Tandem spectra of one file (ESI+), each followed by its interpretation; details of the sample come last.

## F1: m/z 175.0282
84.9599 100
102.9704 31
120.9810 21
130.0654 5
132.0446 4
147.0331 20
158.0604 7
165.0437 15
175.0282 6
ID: Likely calcium adduct ion: CaC5H11O4+. RT = 2.0 min

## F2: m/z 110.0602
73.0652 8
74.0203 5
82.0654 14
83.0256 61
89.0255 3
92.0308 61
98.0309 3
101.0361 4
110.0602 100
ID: Ion formula probably C6H8NO+. Some main peaks are unassigned, so the spectrum may be mixed. RT = 2.0 min

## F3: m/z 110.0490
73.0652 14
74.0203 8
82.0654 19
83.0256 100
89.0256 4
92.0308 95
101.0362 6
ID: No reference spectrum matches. No formula scored well. RT = 2.1 min

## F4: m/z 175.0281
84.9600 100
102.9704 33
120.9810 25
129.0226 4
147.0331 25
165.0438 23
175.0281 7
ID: Likely calcium adduct ion: CaC5H11O4+. RT = 2.1 min

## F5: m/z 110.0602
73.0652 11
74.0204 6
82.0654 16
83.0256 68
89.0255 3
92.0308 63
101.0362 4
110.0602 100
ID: Ion formula probably C6H8NO+. Some main peaks are unassigned, so the spectrum may be mixed. RT = 2.1 min

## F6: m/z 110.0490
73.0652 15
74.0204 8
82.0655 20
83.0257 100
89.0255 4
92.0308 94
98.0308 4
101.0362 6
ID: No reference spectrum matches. No formula scored well. RT = 2.2 min

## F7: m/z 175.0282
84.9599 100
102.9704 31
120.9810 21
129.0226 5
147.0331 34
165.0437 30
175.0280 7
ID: Likely calcium adduct ion: CaC5H11O4+. RT = 2.3 min

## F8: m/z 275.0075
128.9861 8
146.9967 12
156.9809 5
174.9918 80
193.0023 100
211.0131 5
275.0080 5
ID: Reads as metal adduct ion. RT = 2.3 min

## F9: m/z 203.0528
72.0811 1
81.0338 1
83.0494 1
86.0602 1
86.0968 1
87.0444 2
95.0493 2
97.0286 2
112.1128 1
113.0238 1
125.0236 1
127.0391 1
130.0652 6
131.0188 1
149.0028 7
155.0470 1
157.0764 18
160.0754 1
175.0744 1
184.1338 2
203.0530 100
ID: Ion formula probably C6H12NaO6+. A better scan would help confirm this. RT = 2.4 min

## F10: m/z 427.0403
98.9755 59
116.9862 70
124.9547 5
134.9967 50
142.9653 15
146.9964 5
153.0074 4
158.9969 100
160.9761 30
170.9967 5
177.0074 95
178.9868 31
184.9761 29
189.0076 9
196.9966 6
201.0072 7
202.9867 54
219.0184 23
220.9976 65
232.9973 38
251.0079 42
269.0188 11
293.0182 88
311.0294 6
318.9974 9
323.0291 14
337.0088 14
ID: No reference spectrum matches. Tentative formulas, best first: C11H15N4O12S+, score 0.20. Precursor loses C6H8O6 to 251.0079. RT = 2.4 min

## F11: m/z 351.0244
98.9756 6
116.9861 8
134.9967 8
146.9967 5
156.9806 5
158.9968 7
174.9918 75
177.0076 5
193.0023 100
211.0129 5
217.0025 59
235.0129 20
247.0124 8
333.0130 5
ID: Reads as metal adduct ion. RT = 2.5 min

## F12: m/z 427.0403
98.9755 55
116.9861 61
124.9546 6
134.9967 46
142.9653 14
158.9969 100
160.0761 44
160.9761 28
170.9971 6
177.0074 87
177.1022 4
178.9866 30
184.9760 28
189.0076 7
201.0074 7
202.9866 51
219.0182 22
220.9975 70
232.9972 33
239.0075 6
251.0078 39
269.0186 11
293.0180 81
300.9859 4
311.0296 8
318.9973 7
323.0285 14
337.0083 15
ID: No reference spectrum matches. Tentative formulas, best first: C11H15N4O12S+, score 0.21. Precursor loses C6H8O6 to 251.0078. RT = 2.6 min

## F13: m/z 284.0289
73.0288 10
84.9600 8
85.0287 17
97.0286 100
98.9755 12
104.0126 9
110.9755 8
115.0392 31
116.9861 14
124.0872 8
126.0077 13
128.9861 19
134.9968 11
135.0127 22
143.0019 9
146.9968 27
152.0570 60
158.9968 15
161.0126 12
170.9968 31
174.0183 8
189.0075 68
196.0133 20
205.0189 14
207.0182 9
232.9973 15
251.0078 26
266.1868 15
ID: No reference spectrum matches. No formula scored well. By mass alone: 97.0286 C5H5O2+, 73.0288 C3H5O2+. RT = 2.6 min

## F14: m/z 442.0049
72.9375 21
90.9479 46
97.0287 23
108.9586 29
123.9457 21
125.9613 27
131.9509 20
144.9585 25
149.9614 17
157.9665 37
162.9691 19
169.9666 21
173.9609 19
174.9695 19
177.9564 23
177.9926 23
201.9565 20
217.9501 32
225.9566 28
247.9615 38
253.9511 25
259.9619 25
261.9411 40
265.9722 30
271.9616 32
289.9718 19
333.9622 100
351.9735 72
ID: Reads as inorganic or metal-containing ion. RT = 2.6 min

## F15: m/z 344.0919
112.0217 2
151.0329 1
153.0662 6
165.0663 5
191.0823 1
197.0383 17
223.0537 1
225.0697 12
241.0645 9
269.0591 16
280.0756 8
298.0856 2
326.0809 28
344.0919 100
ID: C13H18N3O6S+; most likely C13H17N3O6S as [M+H]+. No structure assigned. RT = 2.6 min.
Assigned peaks: m/z 112.0217 C5H6NS+ | m/z 151.0329 C7H7N2S+ (loss of C6H11NO6) | m/z 153.0662 C7H9N2O2+ (loss of C6H9NO4S) | m/z 165.0663 C8H9N2O2+ (loss of C5H9NO4S) | m/z 191.0823 C10H11N2O2+ (loss of C3H7NO4S) | m/z 197.0383 C8H9N2O2S+ (loss of C5H9NO4) | m/z 223.0537 C10H11N2O2S+ (loss of C3H7NO4) | m/z 225.0697 C10H13N2O2S+ (loss of C3H5NO4) | m/z 241.0645 C10H13N2O3S+ (loss of C3H5NO3) | m/z 269.0591 C11H13N2O4S+ (loss of C2H5NO2) | m/z 280.0756 C12H14N3O3S+ (loss of CH2O2 + H2O) | m/z 298.0856 C12H16N3O4S+ (loss of CH2O2) | m/z 326.0809 C13H16N3O5S+ (loss of H2O) | m/z 344.0919 C13H18N3O6S+ (precursor)

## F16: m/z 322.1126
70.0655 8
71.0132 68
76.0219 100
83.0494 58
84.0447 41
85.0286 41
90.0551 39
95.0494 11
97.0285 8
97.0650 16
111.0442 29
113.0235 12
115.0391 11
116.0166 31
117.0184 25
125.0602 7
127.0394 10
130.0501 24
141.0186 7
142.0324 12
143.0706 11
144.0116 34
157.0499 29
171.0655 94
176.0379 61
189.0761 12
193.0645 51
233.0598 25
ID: Ion formula probably C12H20NO9+. A better scan would help confirm this. RT = 2.7 min.
Assigned peaks: m/z 71.0132 C3H3O2+ | m/z 83.0494 C5H7O+ | m/z 85.0286 C4H5O2+ | m/z 95.0494 C6H7O+ | m/z 97.0285 C5H5O2+ | m/z 97.0650 C6H9O+ | m/z 111.0442 C6H7O2+ | m/z 113.0235 C5H5O3+ | m/z 115.0391 C5H7O3+ | m/z 117.0184 C4H5O4+ | m/z 125.0602 C7H9O2+ (loss of C5H11NO7) | m/z 127.0394 C6H7O3+ (loss of C6H13NO6) | m/z 141.0186 C6H5O4+ (loss of C6H15NO5) | m/z 143.0706 C7H11O3+ (loss of C5H9NO6) | m/z 157.0499 C7H9O4+ (loss of C5H11NO5) | m/z 171.0655 C8H11O4+ (loss of C4H9NO5) | m/z 189.0761 C8H13O5+ (loss of C4H7NO4)

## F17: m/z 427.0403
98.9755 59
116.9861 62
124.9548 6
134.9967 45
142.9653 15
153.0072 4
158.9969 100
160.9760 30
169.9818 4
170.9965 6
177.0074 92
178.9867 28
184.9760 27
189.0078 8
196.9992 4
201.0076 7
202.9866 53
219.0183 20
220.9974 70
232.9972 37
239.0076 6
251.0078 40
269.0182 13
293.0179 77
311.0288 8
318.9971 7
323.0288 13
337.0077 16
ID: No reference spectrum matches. Tentative formulas, best first: C11H15N4O12S+, score 0.21. Precursor loses C6H8O6 to 251.0078. RT = 2.7 min

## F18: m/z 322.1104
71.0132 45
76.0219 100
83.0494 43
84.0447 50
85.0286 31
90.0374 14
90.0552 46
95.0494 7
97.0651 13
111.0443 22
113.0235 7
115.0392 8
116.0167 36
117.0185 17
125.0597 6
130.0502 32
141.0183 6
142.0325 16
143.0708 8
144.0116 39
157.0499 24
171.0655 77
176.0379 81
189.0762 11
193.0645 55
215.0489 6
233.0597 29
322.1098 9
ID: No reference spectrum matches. Tentative formulas, best first: C16H20NO4S+, score 0.84. If right, neutral C16H19NO4S, [M+H]+. Assuming C16H20NO4S+: assigned ions: 193.0645 C14H9O+, 176.0379 C6H10NO3S+, 171.0655 C8H11O4+, 157.0499 C7H9O4+, 144.0116 C5H6NO2S+, 143.0708 C7H11O3+, 142.0325 C6H8NOS+, 141.0183 C6H5O4+, 130.0502 C5H8NO3+, 125.0597 C7H9O2+, 116.0167 C4H6NOS+, 115.0392 C5H7O3+, 113.0235 C5H5O3+, 111.0443 C6H7O2+, 97.0651 C6H9O+, 95.0494 C6H7O+, 90.0552 C3H8NO2+, 90.0374 C3H8NS+, 85.0286 C4H5O2+, 84.0447 C4H6NO+, 83.0494 C5H7O+, 76.0219 C2H6NS+, 71.0132 C3H3O2+. RT = 2.7 min

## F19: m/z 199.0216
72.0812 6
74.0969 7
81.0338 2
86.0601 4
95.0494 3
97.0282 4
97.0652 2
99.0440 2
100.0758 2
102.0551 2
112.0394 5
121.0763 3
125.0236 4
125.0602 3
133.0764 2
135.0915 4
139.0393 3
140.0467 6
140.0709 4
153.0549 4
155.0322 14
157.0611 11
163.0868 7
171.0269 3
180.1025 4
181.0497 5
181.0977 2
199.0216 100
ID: C6H8NaO6+; most likely C6H8O6 as [M+Na]+. No structure assigned. RT = 2.8 min

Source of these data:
Source: Solanum lycopersicum
Mass spectrometer: Q Exactive
Method: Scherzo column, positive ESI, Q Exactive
Material: Core
Extract: methanol-water (1:1)
Study: Tomato Endophyte Positive Mode
